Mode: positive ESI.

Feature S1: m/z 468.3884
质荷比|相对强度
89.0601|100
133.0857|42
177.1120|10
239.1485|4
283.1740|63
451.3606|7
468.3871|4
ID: Ion C24H54NO7+, likely [M+NH4]+ of C24H50O7; structure open. Observed at 500 s.
Assigned peaks: m/z 468.3871 C24H54NO7+ (precursor); m/z 239.1485 C10H23O6+
Chance of each structure for C24H50O7 [M+NH4]+: Hexaethylene glycol monododecyl ether, CCCCCCCCCCCCOCCOCCOCCOCCOCCOCCO (38%); CCCCCCCCCCC(C)OCCOCCOCCOCCOCCOCCO (in silico) (5%); none of these (57%)

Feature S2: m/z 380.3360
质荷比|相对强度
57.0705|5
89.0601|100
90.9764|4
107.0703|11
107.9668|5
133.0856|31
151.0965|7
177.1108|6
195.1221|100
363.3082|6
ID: Tentatively 3,6,9,12-Tetraoxatetracosan-1-ol, CCCCCCCCCCCCOCCOCCOCCOCCO or a related isomer (C20H42O5, [M+NH4]+). Observed at 502 s.
Assigned peaks: m/z 195.1221 C8H19O5+ loss of C12H27N; m/z 151.0965 C6H15O4+; m/z 107.0703 C4H11O3+; m/z 57.0705 C4H9+
Chance of each structure for C20H42O5 [M+NH4]+: 3,6,9,12-Tetraoxatetracosan-1-ol, CCCCCCCCCCCCOCCOCCOCCOCCO (69%); 2-[2-[2-(2-dodecan-2-yloxyethoxy)ethoxy]ethoxy]ethanol, CCCCCCCCCCC(C)OCCOCCOCCOCCO (9%); 2-[2-[2-(2-dodecan-3-yloxyethoxy)ethoxy]ethoxy]ethanol, CCCCCCCCCC(CC)OCCOCCOCCOCCO (6%); none of these (16%)

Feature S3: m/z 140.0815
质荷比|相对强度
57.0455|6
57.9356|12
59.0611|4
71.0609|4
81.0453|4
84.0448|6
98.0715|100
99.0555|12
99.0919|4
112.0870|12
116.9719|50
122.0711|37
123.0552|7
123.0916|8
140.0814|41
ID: Ion C6H10N3O+, likely [M+H]+ of C6H9N3O; structure open. Observed at 499 s.
Assigned peaks: m/z 140.0814 C6H10N3O+ (precursor); m/z 123.0552 C6H7N2O+ loss of NH3; m/z 122.0711 C6H8N3+ loss of H2O; m/z 112.0870 C5H10N3+ loss of CO; m/z 99.0555 C4H7N2O+ loss of C2H3N; m/z 98.0715 C4H8N3+ loss of C2H2O; m/z 84.0448 C4H6NO+ loss of C2H4N2; m/z 81.0453 C4H5N2+ loss of C2H5NO; m/z 71.0609 C3H7N2+ loss of C3H3NO; m/z 59.0611 C2H7N2+ loss of C4H3NO; m/z 57.0455 C2H5N2+ loss of C4H5NO

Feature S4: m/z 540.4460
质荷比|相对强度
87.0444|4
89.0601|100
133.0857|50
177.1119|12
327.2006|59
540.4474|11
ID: Tentatively CCCCCCCCCCCCCCOCCOCCOCCOCCOCCOCCOCCO or a related isomer (C28H58O8, [M+NH4]+). Likely class: Organooxygen compounds. Observed at 501 s.
Assigned peaks: m/z 540.4474 C28H62NO8+ (precursor); m/z 327.2006 C14H31O8+; m/z 87.0444 C4H7O2+
Chance of each structure for C28H58O8 [M+NH4]+: CCCCCCCCCCCCCCOCCOCCOCCOCCOCCOCCOCCO (61%); none of these (39%)

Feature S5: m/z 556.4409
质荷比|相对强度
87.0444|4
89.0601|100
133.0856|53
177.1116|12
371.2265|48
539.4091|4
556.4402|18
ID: Likely Octaethylene glycol monododecyl ether, CCCCCCCCCCCCOCCOCCOCCOCCOCCOCCOCCOCCO or a close isomer (C28H58O9, [M+NH4]+). Observed at 501 s.
Assigned peaks: m/z 556.4402 C28H62NO9+ (precursor); m/z 371.2265 C16H35O9+ loss of C12H27N; m/z 177.1116 C8H17O4+; m/z 133.0856 C6H13O3+; m/z 89.0601 C4H9O2+; m/z 87.0444 C4H7O2+
Chance of each structure for C28H58O9 [M+NH4]+: Octaethylene glycol monododecyl ether, CCCCCCCCCCCCOCCOCCOCCOCCOCCOCCOCCOCCO (75%); none of these (25%)

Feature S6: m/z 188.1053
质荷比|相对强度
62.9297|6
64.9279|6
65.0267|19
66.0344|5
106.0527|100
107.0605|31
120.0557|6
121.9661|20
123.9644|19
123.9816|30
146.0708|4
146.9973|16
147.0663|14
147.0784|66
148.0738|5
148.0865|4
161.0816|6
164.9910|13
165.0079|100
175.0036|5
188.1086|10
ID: By mass alone: 120.0557 C6H6N3+, 66.0344 C4H4N+. Observed at 500 s.

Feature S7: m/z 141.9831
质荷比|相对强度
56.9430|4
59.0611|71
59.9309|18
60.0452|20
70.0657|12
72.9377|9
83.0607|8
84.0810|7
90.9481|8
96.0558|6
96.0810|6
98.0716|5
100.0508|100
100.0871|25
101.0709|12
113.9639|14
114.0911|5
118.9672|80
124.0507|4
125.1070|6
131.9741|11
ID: Likely inorganic or metal-containing ion. A better scan would help confirm this. Observed at 501 s.

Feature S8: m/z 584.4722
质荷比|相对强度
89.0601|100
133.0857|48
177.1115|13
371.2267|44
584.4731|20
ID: Tentatively CCCCCCCCCCCCCCOCCOCCOCCOCCOCCOCCOCCOCCO or a related isomer (C30H62O9, [M+NH4]+). Observed at 500 s.
Assigned peaks: m/z 584.4731 C30H66NO9+ (precursor); m/z 371.2267 C16H35O9+; m/z 177.1115 C8H17O4+; m/z 133.0857 C6H13O3+; m/z 89.0601 C4H9O2+
Chance of each structure for C30H62O9 [M+NH4]+: CCCCCCCCCCCCCCOCCOCCOCCOCCOCCOCCOCCOCCO (60%); none of these (40%)

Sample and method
MS platform: Orbitrap
Sample metadata: run type: pooled QC
Keywords: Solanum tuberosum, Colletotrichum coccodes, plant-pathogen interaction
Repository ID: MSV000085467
